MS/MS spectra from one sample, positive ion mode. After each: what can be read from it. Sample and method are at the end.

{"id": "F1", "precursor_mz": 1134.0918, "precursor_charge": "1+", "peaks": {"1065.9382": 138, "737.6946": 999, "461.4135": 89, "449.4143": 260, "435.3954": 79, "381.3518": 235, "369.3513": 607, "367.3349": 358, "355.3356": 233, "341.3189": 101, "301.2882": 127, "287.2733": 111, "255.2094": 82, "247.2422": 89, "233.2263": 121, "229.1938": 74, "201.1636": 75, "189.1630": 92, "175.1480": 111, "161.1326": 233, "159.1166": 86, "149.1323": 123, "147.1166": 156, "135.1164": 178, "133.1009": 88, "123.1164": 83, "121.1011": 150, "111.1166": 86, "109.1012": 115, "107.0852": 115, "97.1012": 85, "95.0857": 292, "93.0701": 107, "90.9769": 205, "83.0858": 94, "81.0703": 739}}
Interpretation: Low-mass fragments fit 161.1326 C12H17+, 159.1166 C12H15+, 149.1323 C11H17+, 147.1166 C11H15+, 135.1164 C10H15+, 133.1009 C10H13+, 123.1164 C9H15+, 121.1011 C9H13+, 111.1166 C8H15+, 109.1012 C8H13+, 107.0852 C8H11+, 97.1012 C7H13+, 95.0857 C7H11+, 93.0701 C7H9+, 83.0858 C6H11+, 81.0703 C6H9+. Formula: undetermined. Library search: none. RT 19.1 min. Collision energy 25.

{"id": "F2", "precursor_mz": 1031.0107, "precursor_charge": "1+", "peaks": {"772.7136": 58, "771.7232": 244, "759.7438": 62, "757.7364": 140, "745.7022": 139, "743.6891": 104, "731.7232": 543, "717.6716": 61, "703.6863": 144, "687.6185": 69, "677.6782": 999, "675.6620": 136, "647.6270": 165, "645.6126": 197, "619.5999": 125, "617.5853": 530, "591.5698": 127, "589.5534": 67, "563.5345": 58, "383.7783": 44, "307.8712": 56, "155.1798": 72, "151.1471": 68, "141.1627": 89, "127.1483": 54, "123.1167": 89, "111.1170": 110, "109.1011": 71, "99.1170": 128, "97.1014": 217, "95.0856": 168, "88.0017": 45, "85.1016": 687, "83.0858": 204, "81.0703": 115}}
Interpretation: Ion formula probably C67H132NO5+. RT 19.1 min. Collision energy 25.

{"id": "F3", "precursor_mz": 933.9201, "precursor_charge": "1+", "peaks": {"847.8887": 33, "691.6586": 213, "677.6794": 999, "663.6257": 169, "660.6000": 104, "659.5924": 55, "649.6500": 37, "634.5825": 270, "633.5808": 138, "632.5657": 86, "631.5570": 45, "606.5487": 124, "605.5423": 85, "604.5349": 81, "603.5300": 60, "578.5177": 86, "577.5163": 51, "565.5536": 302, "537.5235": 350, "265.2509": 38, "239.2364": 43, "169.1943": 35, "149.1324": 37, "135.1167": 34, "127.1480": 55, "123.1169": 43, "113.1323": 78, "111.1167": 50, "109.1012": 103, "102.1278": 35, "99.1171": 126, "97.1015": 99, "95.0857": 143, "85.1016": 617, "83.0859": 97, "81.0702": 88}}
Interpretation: Low-mass fragments fit 127.1480 C9H19+, 113.1323 C8H17+, 111.1167 C8H15+, 109.1012 C8H13+, 99.1171 C7H15+, 97.1015 C7H13+, 95.0857 C7H11+, 85.1016 C6H13+, 83.0859 C6H11+, 81.0702 C6H9+. Formula: undetermined. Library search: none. RT 19.0 min. Collision energy 25.

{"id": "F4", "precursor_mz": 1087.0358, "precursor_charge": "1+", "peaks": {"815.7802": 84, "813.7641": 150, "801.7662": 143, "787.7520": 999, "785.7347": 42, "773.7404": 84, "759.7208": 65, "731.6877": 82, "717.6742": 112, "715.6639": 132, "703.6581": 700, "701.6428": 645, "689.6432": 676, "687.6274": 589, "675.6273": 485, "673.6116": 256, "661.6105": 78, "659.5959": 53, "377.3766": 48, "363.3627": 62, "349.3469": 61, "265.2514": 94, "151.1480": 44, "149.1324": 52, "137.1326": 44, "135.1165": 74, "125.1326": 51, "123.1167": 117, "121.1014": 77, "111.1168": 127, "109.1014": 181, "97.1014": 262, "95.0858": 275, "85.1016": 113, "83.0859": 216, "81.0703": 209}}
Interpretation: Low-mass fragments fit 149.1324 C11H17+, 135.1165 C10H15+, 125.1326 C9H17+, 123.1167 C9H15+, 121.1014 C9H13+, 111.1168 C8H15+, 109.1014 C8H13+, 97.1014 C7H13+, 95.0858 C7H11+, 85.1016 C6H13+, 83.0859 C6H11+, 81.0703 C6H9+. Formula: undetermined. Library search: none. RT 19.1 min. Collision energy 25.

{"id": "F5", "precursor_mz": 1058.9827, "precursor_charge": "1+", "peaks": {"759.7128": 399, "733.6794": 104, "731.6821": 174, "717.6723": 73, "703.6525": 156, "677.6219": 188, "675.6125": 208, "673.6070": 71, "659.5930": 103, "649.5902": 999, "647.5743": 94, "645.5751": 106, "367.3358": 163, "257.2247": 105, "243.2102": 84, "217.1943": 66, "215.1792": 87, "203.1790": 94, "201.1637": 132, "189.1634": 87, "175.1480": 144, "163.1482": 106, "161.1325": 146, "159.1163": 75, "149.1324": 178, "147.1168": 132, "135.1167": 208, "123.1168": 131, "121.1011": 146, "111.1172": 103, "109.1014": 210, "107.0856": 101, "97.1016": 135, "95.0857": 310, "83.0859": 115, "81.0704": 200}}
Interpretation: Low-mass fragments fit 163.1482 C12H19+, 161.1325 C12H17+, 149.1324 C11H17+, 147.1168 C11H15+, 135.1167 C10H15+, 123.1168 C9H15+, 121.1011 C9H13+, 111.1172 C8H15+, 109.1014 C8H13+, 107.0856 C8H11+, 97.1016 C7H13+, 95.0857 C7H11+, 83.0859 C6H11+, 81.0704 C6H9+. Formula: undetermined. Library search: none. RT 19.0 min. Collision energy 25.

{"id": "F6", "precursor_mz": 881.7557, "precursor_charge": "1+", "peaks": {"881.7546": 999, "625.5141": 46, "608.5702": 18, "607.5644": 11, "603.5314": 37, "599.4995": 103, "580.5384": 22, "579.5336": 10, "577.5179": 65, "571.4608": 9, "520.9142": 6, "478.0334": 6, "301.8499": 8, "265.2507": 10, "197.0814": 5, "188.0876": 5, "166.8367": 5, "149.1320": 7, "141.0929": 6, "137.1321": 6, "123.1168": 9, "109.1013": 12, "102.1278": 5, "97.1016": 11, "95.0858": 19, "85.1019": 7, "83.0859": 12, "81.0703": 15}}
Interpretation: The ion is C55H102NaO6+. RT 19.1 min. Collision energy 25.

{"id": "F7", "precursor_mz": 1127.0661, "precursor_charge": "1+", "peaks": {"827.7831": [439, "C55H103O4+"], "799.7512": 39, "743.6906": [120, "C49H91O4+"], "717.6713": 70, "715.6584": [999, "C47H87O4+"], "713.6378": 35, "687.6263": 76, "451.4153": 20, "377.3770": [101, "C26H49O+"], "359.3681": 26, "265.2525": [55, "C18H33O+"], "137.1323": 23, "135.1165": 31, "125.1323": 21, "123.1169": [40, "C9H15+"], "121.1013": 34, "111.1170": [46, "C8H15+"], "109.1014": [67, "C8H13+"], "97.1014": [94, "C7H13+"], "95.0858": [98, "C7H11+"], "83.0859": [88, "C6H11+"], "81.0703": [78, "C6H9+"]}}
Interpretation: Ion C73H140NO6+, likely [M+NH4]+ of C73H136O6; structure open. Confidence 0.89. RT 19.1 min. Collision energy 25.

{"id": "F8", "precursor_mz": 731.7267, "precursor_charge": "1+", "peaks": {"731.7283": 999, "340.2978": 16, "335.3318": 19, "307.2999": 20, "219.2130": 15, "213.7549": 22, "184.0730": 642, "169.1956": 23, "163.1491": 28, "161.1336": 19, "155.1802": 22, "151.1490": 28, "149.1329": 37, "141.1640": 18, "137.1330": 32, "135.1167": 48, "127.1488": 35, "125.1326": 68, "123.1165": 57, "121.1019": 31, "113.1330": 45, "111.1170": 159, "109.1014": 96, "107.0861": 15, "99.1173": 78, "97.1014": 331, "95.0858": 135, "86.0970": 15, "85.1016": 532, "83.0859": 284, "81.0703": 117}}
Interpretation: Low-mass fragments fit 149.1329 C11H17+, 135.1167 C10H15+, 127.1488 C9H19+, 125.1326 C9H17+, 123.1165 C9H15+, 113.1330 C8H17+, 111.1170 C8H15+, 109.1014 C8H13+, 99.1173 C7H15+, 97.1014 C7H13+, 95.0858 C7H11+, 85.1016 C6H13+, 83.0859 C6H11+, 81.0703 C6H9+. Formula: undetermined. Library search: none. RT 19.1 min. Collision energy 25.

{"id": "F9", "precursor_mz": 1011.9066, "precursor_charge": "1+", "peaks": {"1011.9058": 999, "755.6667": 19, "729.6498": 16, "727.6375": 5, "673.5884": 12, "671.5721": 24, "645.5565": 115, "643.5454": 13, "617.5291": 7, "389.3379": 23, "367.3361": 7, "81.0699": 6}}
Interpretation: Ion formula probably C67H120NaO4+. Another ion of the same compound would help confirm this. RT 19.0 min. Collision energy 25.

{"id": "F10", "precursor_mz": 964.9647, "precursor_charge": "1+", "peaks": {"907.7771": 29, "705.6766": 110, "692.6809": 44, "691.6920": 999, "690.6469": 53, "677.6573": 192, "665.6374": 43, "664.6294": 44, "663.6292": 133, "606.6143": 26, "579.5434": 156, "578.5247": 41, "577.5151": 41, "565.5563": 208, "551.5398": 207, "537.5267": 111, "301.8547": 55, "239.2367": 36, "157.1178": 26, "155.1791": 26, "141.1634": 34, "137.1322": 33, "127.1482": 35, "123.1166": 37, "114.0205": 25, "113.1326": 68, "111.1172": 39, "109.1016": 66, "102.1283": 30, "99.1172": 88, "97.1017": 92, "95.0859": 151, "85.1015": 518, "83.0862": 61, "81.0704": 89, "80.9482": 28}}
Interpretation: Low-mass fragments fit 113.1326 C8H17+, 109.1016 C8H13+, 99.1172 C7H15+, 97.1017 C7H13+, 95.0859 C7H11+, 85.1015 C6H13+, 81.0704 C6H9+. Formula: undetermined. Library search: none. RT 19.1 min. Collision energy 25.

{"id": "F11", "precursor_mz": 1006.9493, "precursor_charge": "1+", "peaks": {"733.6915": 377, "719.6903": [79, "C47H91O4+"], "707.6685": [171, "C49H87O2+"], "705.6663": 139, "677.6347": 75, "651.6064": [158, "C45H79O2+"], "649.5914": [149, "C45H77O2+"], "623.5747": [999, "C43H75O2+"], "593.5457": 92, "473.4337": 74, "367.3349": 365, "257.2240": 161, "255.2094": 75, "243.2109": [116, "C18H27+"], "229.1951": [80, "C17H25+"], "217.1945": [105, "C16H25+"], "215.1795": [195, "C16H23+"], "203.1790": [167, "C15H23+"], "201.1634": [287, "C15H21+"], "189.1631": [143, "C14H21+"], "175.1478": [189, "C13H19+"], "163.1478": [161, "C12H19+"], "161.1322": [299, "C12H17+"], "159.1166": [82, "C12H15+"], "149.1323": [196, "C11H17+"], "147.1165": [145, "C11H15+"], "135.1166": [223, "C10H15+"], "133.1013": [82, "C10H13+"], "123.1166": [97, "C9H15+"], "121.1011": [150, "C9H13+"], "109.1014": [224, "C8H13+"], "107.0858": [95, "C8H11+"], "97.1013": [75, "C7H13+"], "95.0859": [262, "C7H11+"], "83.0859": [91, "C6H11+"], "81.0702": [196, "C6H9+"]}}
Interpretation: Ion C67H124NO4+, likely [M+NH4]+ of C67H120O4; structure open. Confidence 0.80. RT 19.0 min. Collision energy 25.

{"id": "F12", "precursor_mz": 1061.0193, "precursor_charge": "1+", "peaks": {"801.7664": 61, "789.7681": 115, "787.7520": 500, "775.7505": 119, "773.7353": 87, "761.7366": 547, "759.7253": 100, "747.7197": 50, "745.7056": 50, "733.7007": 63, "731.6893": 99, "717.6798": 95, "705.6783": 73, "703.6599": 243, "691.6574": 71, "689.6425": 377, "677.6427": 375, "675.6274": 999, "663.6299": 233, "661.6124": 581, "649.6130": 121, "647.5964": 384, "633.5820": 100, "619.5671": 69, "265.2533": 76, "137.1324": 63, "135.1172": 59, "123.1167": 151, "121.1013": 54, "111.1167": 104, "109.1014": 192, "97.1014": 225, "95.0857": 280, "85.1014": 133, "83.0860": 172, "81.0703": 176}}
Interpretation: Low-mass fragments fit 137.1324 C10H17+, 135.1172 C10H15+, 123.1167 C9H15+, 121.1013 C9H13+, 111.1167 C8H15+, 109.1014 C8H13+, 97.1014 C7H13+, 95.0857 C7H11+, 85.1014 C6H13+, 83.0860 C6H11+, 81.0703 C6H9+. Formula: undetermined. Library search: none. RT 19.1 min. Collision energy 25.

{"id": "F13", "precursor_mz": 1004.9939, "precursor_charge": "1+", "peaks": {"747.7045": 44, "745.6987": 151, "731.7261": [999, "C49H95O3+"], "719.6832": 219, "718.6777": 119, "717.6733": 326, "705.7089": 494, "703.6910": 87, "691.6541": 82, "689.6440": 93, "677.6759": 176, "675.6541": 99, "661.6138": 44, "649.6451": 103, "621.6152": 148, "619.5975": 207, "593.5834": 184, "591.5699": [554, "C39H75O3+"], "565.5568": [155, "C37H73O3+"], "563.5401": [150, "C37H71O3+"], "169.1955": 39, "149.1323": [51, "C11H17+"], "137.1329": [40, "C10H17+"], "127.1485": [53, "C9H19+"], "125.1324": [58, "C9H17+"], "123.1167": [67, "C9H15+"], "113.1328": [103, "C8H17+"], "111.1167": [157, "C8H15+"], "109.1011": [146, "C8H13+"], "102.1281": 39, "99.1170": [161, "C7H15+"], "97.1016": [228, "C7H13+"], "95.0858": [199, "C7H11+"], "85.1015": [719, "C6H13+"], "83.0862": [227, "C6H11+"], "81.0703": [160, "C6H9+"]}}
Interpretation: Ion formula probably C65H130NO5+. RT 19.1 min. Collision energy 25.

{"id": "F14", "precursor_mz": 217.1068, "precursor_charge": "1+", "peaks": {"217.1062": [999, "precursor"], "213.8564": 15, "199.0959": [97, "C10H15O4+ (H2O lost)"], "175.1480": 22, "173.0806": [624, "C8H13O4+ (C2H4O lost)"], "161.1322": 64, "155.0700": [717, "C8H11O3+ (C2H6O2 lost)"], "147.1165": 61, "143.0705": [33, "C7H11O3+ (C3H6O2 lost)"], "135.1166": 86, "133.1012": 45, "129.0546": [90, "C6H9O3+ (C4H8O2 lost)"], "123.1167": 18, "121.1012": [65, "C9H13+ (CH4O5 lost)"], "119.0851": 21, "111.0804": 21, "111.0442": [278, "C6H7O2+"], "109.1012": [39, "C8H13+"], "107.0856": [48, "C8H11+"], "105.0701": 17, "101.0600": [53, "C5H9O2+"], "95.0859": [46, "C7H11+"], "90.9770": 235, "89.0601": [62, "C4H9O2+"], "89.0236": 16, "85.0650": 27, "83.0860": [39, "C6H11+"], "83.0496": 27, "81.0702": [37, "C6H9+"], "80.9483": 668}}
Interpretation: Ion C10H17O5+, likely [M+H]+ of C10H16O5; structure open. Confidence 0.78. RT 19.1 min. Collision energy 25.
Structure candidates, most likely first: Lactone G (AA-DEG), O=C1CCCCC(=O)OCCOCCO1 as [M+H]+, p=0.29 | bis(2-hydroxyethyl) hexanedioate, O=C(CCCCC(=O)OCCO)OCCO as [M+H-H2O]+, p=0.05 | other, p=0.66

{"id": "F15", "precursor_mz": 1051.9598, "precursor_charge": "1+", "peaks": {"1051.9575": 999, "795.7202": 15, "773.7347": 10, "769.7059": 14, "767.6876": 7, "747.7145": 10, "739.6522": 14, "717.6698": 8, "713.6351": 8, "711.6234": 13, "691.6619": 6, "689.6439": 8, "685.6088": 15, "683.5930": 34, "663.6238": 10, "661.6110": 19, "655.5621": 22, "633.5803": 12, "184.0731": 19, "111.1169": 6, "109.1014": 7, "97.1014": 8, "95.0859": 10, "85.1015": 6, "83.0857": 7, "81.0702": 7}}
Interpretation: Low-mass fragments fit 111.1169 C8H15+, 109.1014 C8H13+, 97.1014 C7H13+, 95.0859 C7H11+, 85.1015 C6H13+, 83.0857 C6H11+, 81.0702 C6H9+. Formula: undetermined. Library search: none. RT 19.0 min. Collision energy 25.

{"id": "F16", "precursor_mz": 808.7894, "precursor_charge": "1+", "peaks": {"749.5056": 122, "625.5148": 178, "603.5342": 63, "549.4872": 40, "537.4868": 54, "535.4691": 45, "369.3510": [999, "C27H45+"], "287.2733": 37, "259.2423": 38, "257.2262": 40, "247.2426": 35, "243.2106": [73, "C18H27+"], "233.2262": 39, "229.1948": 29, "219.2112": 29, "217.1949": 29, "215.1790": [44, "C16H23+"], "203.1779": 40, "189.1641": 37, "184.0730": 145, "175.1474": [63, "C13H19+"], "161.1323": [139, "C12H17+"], "149.1326": [56, "C11H17+"], "147.1167": [132, "C11H15+"], "146.9816": 182, "135.1168": [107, "C10H15+"], "123.1168": [48, "C9H15+"], "121.1013": [51, "C9H13+"], "111.1171": 26, "109.1013": [69, "C8H13+"], "97.1014": 33, "95.0859": [74, "C7H11+"], "86.0967": 60, "85.1017": 32, "83.0857": [41, "C6H11+"], "81.0704": [48, "C6H9+"]}}
Interpretation: Tentatively the lipid CE 28:1 (C55H98O2, [M+NH4]+). Confidence 0.57. RT 19.1 min. Collision energy 25.

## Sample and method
Species: Homo sapiens
MS platform: ABI Sciex 6600 TripleTOF
Study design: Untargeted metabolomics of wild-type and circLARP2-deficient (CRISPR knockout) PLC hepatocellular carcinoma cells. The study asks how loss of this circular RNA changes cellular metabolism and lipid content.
Material: Cultured cells
Strain: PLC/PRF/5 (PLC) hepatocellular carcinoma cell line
Genotype: circLARP2 knockout
Sample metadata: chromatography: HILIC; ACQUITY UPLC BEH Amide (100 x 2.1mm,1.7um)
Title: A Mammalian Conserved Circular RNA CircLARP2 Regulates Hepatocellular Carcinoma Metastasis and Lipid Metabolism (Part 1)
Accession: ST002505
